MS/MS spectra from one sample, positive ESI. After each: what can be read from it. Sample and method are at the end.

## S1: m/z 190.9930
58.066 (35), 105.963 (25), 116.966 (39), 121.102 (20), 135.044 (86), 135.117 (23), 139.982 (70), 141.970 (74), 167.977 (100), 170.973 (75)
Reads as inorganic or metal-containing ion. A better scan would help confirm this. (p = 0.78). Eluted at 89 s.

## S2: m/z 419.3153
57.071 (37, C4H9+), 65.956 (6), 71.086 (56, C5H11+), 74.097 (100), 75.100 (11), 85.102 (30, C6H13+), 149.023 (44, C8H5O3+), 151.077 (6), 182.998 (6), 373.303 (6)
Composition C26H43O4+; not identified further. Likely class: Benzene and substituted derivatives. (p = 1.00). Eluted at 89 s.

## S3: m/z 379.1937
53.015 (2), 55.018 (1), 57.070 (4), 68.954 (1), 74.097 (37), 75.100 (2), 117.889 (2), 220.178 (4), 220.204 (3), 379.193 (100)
Composition C15H32NaO9+; not identified further. Another ion of the same compound would help confirm this. Eluted at 89 s.

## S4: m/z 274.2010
57.070 (11, C4H9+), 58.066 (8, C3H8N+), 74.097 (100, C4H12N+), 95.086 (8, C7H11+), 109.065 (10, C7H9O+), 133.065 (8, C9H9O+), 151.039 (8), 157.100 (8, C12H13+), 173.096 (8), 182.081 (11)
Ion C14H28NO4+, likely [M+H]+ of C14H27NO4; structure open. (p = 0.80). Eluted at 90 s.

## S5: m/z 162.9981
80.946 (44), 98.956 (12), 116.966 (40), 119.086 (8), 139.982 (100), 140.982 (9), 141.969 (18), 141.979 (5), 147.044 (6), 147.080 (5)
Reads as inorganic or metal-containing ion. (p = 0.80). Eluted at 91 s.

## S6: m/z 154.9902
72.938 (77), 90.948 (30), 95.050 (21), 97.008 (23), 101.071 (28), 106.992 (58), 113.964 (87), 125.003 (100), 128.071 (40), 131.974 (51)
Reads as iron adduct ion (FeC4H7N2O+). (p = 0.90). Eluted at 91 s.

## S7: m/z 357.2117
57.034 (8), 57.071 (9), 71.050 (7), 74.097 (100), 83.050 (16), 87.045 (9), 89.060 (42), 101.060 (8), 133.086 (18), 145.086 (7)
Composition C15H33O9+; not identified further. A better scan would help confirm this. Much of the strong signal is not assigned to this ion. Eluted at 91 s.

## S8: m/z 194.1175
58.066 (29, C3H8N+), 81.070 (22, C6H9+), 82.934 (19), 107.085 (21, C8H11+ loss of C3H5NO2), 135.044 (93, C8H7O2+ loss of C3H9N), 135.080 (34, C9H11O+ loss of C2H5NO), 141.970 (67), 170.973 (66), 177.055 (20), 194.117 (100, C11H16NO2+ precursor)
Ion C11H16NO2+, likely [M+H]+ of C11H15NO2; structure open. (p = 0.79). Eluted at 91 s.

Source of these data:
Source given for the study: environmental samples
MS platform: Q Exactive HF
Preparation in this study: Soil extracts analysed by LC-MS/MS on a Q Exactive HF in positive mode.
Run details: material: forest soil; method: positive mode LC-MS/MS, Q Exactive HF; setting: forest
Dataset: Tuebingen Forest Soil Meta-Metabolome
